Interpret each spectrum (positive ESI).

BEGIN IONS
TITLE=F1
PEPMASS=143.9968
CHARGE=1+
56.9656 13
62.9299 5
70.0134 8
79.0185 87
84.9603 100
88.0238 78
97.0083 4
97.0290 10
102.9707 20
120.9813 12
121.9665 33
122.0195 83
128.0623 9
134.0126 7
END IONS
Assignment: Low-mass fragments fit 97.0290 C5H5O2+, 79.0185 C5H3O+. No confident formula. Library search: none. It comes off at 5.9 min.

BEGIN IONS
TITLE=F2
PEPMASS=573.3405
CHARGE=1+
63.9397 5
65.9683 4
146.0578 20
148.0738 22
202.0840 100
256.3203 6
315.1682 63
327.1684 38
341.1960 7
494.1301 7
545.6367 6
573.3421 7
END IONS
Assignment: Ranked ion formulas (unconfirmed): C32H46N4NaO4+ (75% of fragment height). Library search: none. It comes off at 5.8 min.

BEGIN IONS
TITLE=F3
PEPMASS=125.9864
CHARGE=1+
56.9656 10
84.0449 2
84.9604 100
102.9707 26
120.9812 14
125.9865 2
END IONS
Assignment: Reads as calcium adduct ion (CaC3H4NO2+). It comes off at 5.6 min.

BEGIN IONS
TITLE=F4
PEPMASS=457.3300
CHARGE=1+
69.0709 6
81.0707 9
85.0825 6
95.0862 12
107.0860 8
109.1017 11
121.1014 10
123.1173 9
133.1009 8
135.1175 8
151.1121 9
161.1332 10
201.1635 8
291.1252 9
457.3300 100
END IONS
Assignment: Tentative composition C29H45O4+. It comes off at 5.6 min.
Candidates, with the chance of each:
- CC(=O)CCCC(C(=O)O)C1CCC2(C)C3=C(CCC12C)C1(C)CCC(=O)C(C)(C)C1CC3 as [M+H]+ 10%
- CC(C)=CCCC1=C2C(CC3(C)C2CC(O)C2C4(C)CCC(O)C(C)C4CCC23C)OC1=O as [M+H]+ 9%
- 16-Desacetylfusidic acid, CC(C)=CCCC(C(=O)O)=C1C(O)CC2(C)C1CC(O)C1C3(C)CCC(O)C(C)C3CCC12C as [M+H-H2O]+ 7%
- other 74%
Peak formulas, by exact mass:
- 457.3300: C29H45O4+ precursor
- 201.1635: C15H21+
- 161.1332: C12H17+
- 151.1121: C10H15O+
- 135.1175: C10H15+
- 133.1009: C10H13+
- 123.1173: C9H15+
- 121.1014: C9H13+
- 109.1017: C8H13+
- 107.0860: C8H11+
- 95.0862: C7H11+
- 81.0707: C6H9+
- 69.0709: C5H9+

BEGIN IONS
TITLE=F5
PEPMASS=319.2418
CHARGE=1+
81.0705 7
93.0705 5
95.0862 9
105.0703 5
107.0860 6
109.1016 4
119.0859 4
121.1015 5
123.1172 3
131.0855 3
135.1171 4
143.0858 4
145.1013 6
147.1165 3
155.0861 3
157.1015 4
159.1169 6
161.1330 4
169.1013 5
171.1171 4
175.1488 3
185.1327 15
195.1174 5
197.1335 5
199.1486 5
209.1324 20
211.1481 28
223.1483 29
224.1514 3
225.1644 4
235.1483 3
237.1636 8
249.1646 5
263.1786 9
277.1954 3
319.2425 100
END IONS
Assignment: Tentative composition C24H31+. It comes off at 5.8 min.
Peak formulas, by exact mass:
- 319.2425: C24H31+ precursor
- 277.1954: C21H25+ loss of C3H6
- 249.1646: C19H21+ loss of C5H10
- 237.1636: C18H21+ loss of C6H10
- 235.1483: C18H19+ loss of C6H12
- 225.1644: C17H21+ loss of C7H10
- 223.1483: C17H19+ loss of C7H12
- 211.1481: C16H19+
- 209.1324: C16H17+
- 199.1486: C15H19+
- 197.1335: C15H17+
- 195.1174: C15H15+
- 185.1327: C14H17+
- 175.1488: C13H19+
- 171.1171: C13H15+
- 169.1013: C13H13+
- 161.1330: C12H17+
- 159.1169: C12H15+
- 157.1015: C12H13+
- 155.0861: C12H11+
- 147.1165: C11H15+
- 145.1013: C11H13+
- 143.0858: C11H11+
- 135.1171: C10H15+
- 131.0855: C10H11+
- 123.1172: C9H15+
- 121.1015: C9H13+
- 119.0859: C9H11+
- 109.1016: C8H13+
- 107.0860: C8H11+
- 105.0703: C8H9+
- 95.0862: C7H11+
- 93.0705: C7H9+
- 81.0705: C6H9+

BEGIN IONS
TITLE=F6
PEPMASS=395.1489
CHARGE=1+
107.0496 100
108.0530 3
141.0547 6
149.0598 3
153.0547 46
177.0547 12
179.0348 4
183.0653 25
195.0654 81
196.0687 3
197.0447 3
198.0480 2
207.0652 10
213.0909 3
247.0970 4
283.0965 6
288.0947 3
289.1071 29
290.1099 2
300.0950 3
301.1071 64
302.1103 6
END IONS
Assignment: Tentatively COc1cc(O)c(Cc2ccccc2O)c(O)c1C(=O)CCc1ccc(O)cc1 (C23H22O6, [M+H]+). Class: Diarylheptanoids. It comes off at 5.6 min.
Candidates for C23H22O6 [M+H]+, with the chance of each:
- COc1cc(O)c(Cc2ccccc2O)c(O)c1C(=O)CCc1ccc(O)cc1 59%
- other 41%
Peak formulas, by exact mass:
- 301.1071: C17H17O5+ loss of C6H6O
- 289.1071: C16H17O5+
- 283.0965: C17H15O4+
- 247.0970: C14H15O4+
- 207.0652: C11H11O4+
- 195.0654: C10H11O4+
- 183.0653: C9H11O4+
- 177.0547: C10H9O3+
- 153.0547: C8H9O3+
- 141.0547: C7H9O3+
- 107.0496: C7H7O+

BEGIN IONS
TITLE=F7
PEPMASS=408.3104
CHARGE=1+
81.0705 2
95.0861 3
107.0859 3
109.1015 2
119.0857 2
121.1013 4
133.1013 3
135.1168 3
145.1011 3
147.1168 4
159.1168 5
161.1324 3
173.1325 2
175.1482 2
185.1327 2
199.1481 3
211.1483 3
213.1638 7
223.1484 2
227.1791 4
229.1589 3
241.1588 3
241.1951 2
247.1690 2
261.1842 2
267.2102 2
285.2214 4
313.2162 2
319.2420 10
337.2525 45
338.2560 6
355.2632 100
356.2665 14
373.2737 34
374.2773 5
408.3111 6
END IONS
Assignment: [M+NH4]+ of C24H38O4; a weak lead is 7alpha-hydroxy-3-oxo-5beta-cholan-24-oate, CC(CCC(=O)O)C1CCC2C3C(O)CC4CC(=O)CCC4(C)C3CCC12C or something close to it. Class: Steroids and steroid derivatives. It comes off at 5.8 min.
Candidates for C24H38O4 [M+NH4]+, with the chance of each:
- Apocholic acid, CC(CCC(=O)O)C1CCC2=C3CCC4CC(O)CCC4(C)C3CC(O)C21C 30%
- 7alpha-hydroxy-3-oxo-5beta-cholan-24-oate, CC(CCC(=O)O)C1CCC2C3C(O)CC4CC(=O)CCC4(C)C3CCC12C 12%
- other 58%
Peak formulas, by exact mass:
- 408.3111: C24H42NO4+ precursor
- 373.2737: C24H37O3+ loss of H2O + NH3
- 355.2632: C24H35O2+ loss of 2 H2O + NH3
- 337.2525: C24H33O+ loss of H9NO3
- 319.2420: C24H31+ loss of H11NO4
- 213.1638: C16H21+
- 159.1168: C12H15+

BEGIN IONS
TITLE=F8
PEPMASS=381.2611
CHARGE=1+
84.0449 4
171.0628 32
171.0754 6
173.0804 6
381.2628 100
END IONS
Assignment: Tentative composition C20H38NaO5+. A better scan would help confirm this. It comes off at 5.6 min.
Peak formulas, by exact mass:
- 381.2628: C20H38NaO5+ precursor
- 173.0804: C8H13O4+
- 171.0628: C6H12NaO4+

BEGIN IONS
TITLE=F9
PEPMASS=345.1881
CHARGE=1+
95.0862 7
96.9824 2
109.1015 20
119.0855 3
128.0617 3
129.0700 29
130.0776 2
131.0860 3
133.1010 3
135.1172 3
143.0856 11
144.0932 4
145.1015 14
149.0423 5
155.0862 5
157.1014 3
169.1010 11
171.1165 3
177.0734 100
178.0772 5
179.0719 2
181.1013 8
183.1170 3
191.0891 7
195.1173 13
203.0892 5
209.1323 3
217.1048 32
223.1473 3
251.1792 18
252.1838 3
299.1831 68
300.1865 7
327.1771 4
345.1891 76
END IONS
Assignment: Likely formula C21H28O2S ([M+H]+, ion C21H29O2S+). It comes off at 5.6 min.
Peak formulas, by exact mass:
- 345.1891: C21H29O2S+ precursor
- 299.1831: C20H27S+ loss of CH2O2
- 251.1792: C19H23+ loss of C2H6O2S
- 217.1048: C14H17S+
- 203.0892: C13H15S+
- 195.1173: C15H15+
- 191.0891: C12H15S+
- 181.1013: C14H13+
- 177.0734: C11H13S+
- 169.1010: C13H13+
- 155.0862: C12H11+
- 149.0423: C9H9S+
- 145.1015: C11H13+
- 143.0856: C11H11+
- 129.0700: C10H9+
- 109.1015: C8H13+
- 95.0862: C7H11+

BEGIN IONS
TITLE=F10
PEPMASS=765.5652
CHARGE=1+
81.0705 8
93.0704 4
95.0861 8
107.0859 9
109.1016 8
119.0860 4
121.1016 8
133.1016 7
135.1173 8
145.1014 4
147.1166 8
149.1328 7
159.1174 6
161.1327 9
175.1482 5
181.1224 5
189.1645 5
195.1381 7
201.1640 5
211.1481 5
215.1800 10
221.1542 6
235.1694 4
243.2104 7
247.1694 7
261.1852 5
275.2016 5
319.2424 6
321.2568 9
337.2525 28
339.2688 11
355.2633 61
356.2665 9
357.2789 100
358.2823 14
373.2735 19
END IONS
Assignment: [M+H]+ of C48H76O7; a weak lead is CC(CCC(=O)OC1CCC2(C)C(C1)CC(O)C1C2CCC2(C)C(C(C)CCC(=O)O)CCC12)C1CCC2C3C(=O)CC4CC(O)CCC4(C)C3CCC12C or something close to it. Class: Steroids and steroid derivatives. A better scan would help confirm this. It comes off at 5.8 min.
Candidates, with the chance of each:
- CC(CCC(=O)OC1CCC2(C)C(C1)CC(O)C1C2CCC2(C)C(C(C)CCC(=O)O)CCC12)C1CCC2C3C(=O)CC4CC(O)CCC4(C)C3CCC12C as [M+H]+ 22%
- CC(CCC(=O)O)C1CCC2C3C(O)CC4CC(OC(=O)CCC(C)C5CCC6C7C(O)CC8CC(O)CCC8(C)C7CC(O)C56C)CCC4(C)C3CCC12C as [M+H-H2O]+ 7%
- CC(CCC(=O)OC1CCC2(C)C(CCC3C2CC(O)C2(C)C(C(C)CCC(=O)O)CCC32)C1)C1CCC2C3CCC4CC(O)CCC4(C)C3CC(=O)C12C as [M+H]+ 4%
- other 67%
Peak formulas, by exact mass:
- 373.2735: C24H37O3+
- 357.2789: C24H37O2+
- 355.2633: C24H35O2+
- 339.2688: C24H35O+
- 337.2525: C24H33O+
- 319.2424: C24H31+
- 275.2016: C18H27O2+
- 261.1852: C17H25O2+
- 247.1694: C16H23O2+
- 243.2104: C18H27+
- 221.1542: C14H21O2+
- 215.1800: C16H23+
- 211.1481: C16H19+
- 201.1640: C15H21+
- 195.1381: C12H19O2+
- 189.1645: C14H21+
- 181.1224: C11H17O2+
- 175.1482: C13H19+
- 161.1327: C12H17+
- 159.1174: C12H15+
- 149.1328: C11H17+
- 147.1166: C11H15+
- 145.1014: C11H13+
- 135.1173: C10H15+
- 133.1016: C10H13+
- 121.1016: C9H13+
- 119.0860: C9H11+
- 109.1016: C8H13+
- 107.0859: C8H11+
- 95.0861: C7H11+
- 93.0704: C7H9+
- 81.0705: C6H9+

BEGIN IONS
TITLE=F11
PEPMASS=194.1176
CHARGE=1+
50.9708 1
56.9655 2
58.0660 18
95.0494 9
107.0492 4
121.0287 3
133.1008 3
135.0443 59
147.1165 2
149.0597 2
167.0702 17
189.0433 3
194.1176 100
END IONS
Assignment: Tentatively (4-carboxyphenyl)methyl-trimethylazanium, C[N+](C)(C)Cc1ccc(C(=O)O)cc1 (C11H16NO2, [M]+). It comes off at 5.6 min.
Candidates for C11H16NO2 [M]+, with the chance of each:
- (4-carboxyphenyl)methyl-trimethylazanium, C[N+](C)(C)Cc1ccc(C(=O)O)cc1 54%
- (3-carboxyphenyl)methyl-trimethylazanium, C[N+](C)(C)Cc1cccc(C(=O)O)c1 6%
- other 40%
Peak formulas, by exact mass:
- 194.1176: C11H16NO2+ precursor
- 149.0597: C9H9O2+ loss of C2H7N
- 135.0443: C8H7O2+ loss of C3H9N
- 133.1008: C10H13+ loss of CH3NO2
- 121.0287: C7H5O2+ loss of C4H11N
- 107.0492: C7H7O+ loss of C4H9NO
- 95.0494: C6H7O+ loss of C5H9NO
- 58.0660: C3H8N+

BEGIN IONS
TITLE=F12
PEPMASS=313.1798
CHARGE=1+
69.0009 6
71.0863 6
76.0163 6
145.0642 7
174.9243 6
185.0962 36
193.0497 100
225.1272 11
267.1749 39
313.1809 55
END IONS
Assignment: Composition C20H25O3+; not identified further. It comes off at 5.6 min.

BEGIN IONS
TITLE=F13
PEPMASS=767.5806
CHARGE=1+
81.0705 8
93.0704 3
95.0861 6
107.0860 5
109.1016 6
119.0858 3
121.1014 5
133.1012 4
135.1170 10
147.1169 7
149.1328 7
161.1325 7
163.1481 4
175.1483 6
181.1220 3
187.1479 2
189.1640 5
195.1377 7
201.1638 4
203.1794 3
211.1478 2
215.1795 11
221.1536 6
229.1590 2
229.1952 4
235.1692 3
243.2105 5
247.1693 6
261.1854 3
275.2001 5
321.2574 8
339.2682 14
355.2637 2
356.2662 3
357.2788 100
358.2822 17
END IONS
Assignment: [M+H]+ of C48H78O7; a weak lead is CC(CCC(=O)OC1CCC2(C)C(CCC3C2CC(O)C2(C)C(C(C)CCC(=O)O)CCC32)C1)C1CCC2C3CCC4CC(O)CCC4(C)C3CC(O)C12C or something close to it. It comes off at 5.8 min.
Peak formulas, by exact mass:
- 357.2788: C24H37O2+
- 339.2682: C24H35O+
- 321.2574: C24H33+
- 247.1693: C16H23O2+
- 243.2105: C18H27+
- 229.1952: C17H25+
- 221.1536: C14H21O2+
- 215.1795: C16H23+
- 201.1638: C15H21+
- 195.1377: C12H19O2+
- 189.1640: C14H21+
- 175.1483: C13H19+
- 161.1325: C12H17+
- 149.1328: C11H17+
- 147.1169: C11H15+
- 135.1170: C10H15+
- 133.1012: C10H13+
- 121.1014: C9H13+
- 109.1016: C8H13+
- 107.0860: C8H11+
- 95.0861: C7H11+
- 81.0705: C6H9+

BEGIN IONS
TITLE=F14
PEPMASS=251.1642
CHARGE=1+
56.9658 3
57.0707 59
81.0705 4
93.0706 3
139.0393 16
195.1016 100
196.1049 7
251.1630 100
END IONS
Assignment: Mass differences fit C4H8 to 195.1016. Low-mass fragments fit 139.0393 C7H7O3+. No confident formula. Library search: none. It comes off at 5.6 min.

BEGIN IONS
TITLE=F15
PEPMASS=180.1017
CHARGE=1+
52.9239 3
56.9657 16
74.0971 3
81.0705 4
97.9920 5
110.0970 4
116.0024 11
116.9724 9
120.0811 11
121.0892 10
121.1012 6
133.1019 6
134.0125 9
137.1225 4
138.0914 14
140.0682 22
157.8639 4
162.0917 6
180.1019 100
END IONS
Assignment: Composition C10H14NO2+; not identified further. It comes off at 5.7 min.

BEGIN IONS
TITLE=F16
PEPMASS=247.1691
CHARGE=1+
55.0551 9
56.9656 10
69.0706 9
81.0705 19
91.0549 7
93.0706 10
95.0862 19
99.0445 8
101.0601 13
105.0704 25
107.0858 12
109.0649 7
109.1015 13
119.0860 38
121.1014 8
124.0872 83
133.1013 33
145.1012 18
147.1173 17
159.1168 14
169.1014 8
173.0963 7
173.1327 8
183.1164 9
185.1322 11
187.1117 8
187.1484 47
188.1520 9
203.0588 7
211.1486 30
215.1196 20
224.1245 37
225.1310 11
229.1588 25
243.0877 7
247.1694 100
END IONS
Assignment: Composition C16H23O2+; not identified further. Possibly formed in the source. It comes off at 5.8 min.
Peak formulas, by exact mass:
- 247.1694: C16H23O2+ precursor
- 229.1588: C16H21O+ loss of H2O
- 211.1486: C16H19+ loss of 2 H2O
- 187.1484: C14H19+ loss of C2H4O2
- 187.1117: C13H15O+ loss of C3H8O
- 185.1322: C14H17+ loss of C2H6O2
- 183.1164: C14H15+ loss of C2H8O2
- 173.1327: C13H17+ loss of C3H6O2
- 173.0963: C12H13O+ loss of C4H10O
- 169.1014: C13H13+ loss of C3H10O2
- 159.1168: C12H15+ loss of C4H8O2
- 147.1173: C11H15+
- 145.1012: C11H13+
- 133.1013: C10H13+
- 121.1014: C9H13+
- 119.0860: C9H11+
- 109.1015: C8H13+
- 109.0649: C7H9O+
- 107.0858: C8H11+
- 105.0704: C8H9+
- 101.0601: C5H9O2+
- 99.0445: C5H7O2+
- 95.0862: C7H11+
- 93.0706: C7H9+
- 91.0549: C7H7+
- 81.0705: C6H9+
- 69.0706: C5H9+
- 55.0551: C4H7+

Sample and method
Source: Rattus norvegicus
Mass spectrometer: Q Exactive
Strain: Sprague Dawley
Material: feces
Treatment: control diet
Method: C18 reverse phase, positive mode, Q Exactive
Time: time point 2
Extract: methanol-water methanol-water (1:1)
Latitude and longitude as deposited: 42.06 N, 87.67 W
Data set: ONR Primary - Stool and Plasma
Tags: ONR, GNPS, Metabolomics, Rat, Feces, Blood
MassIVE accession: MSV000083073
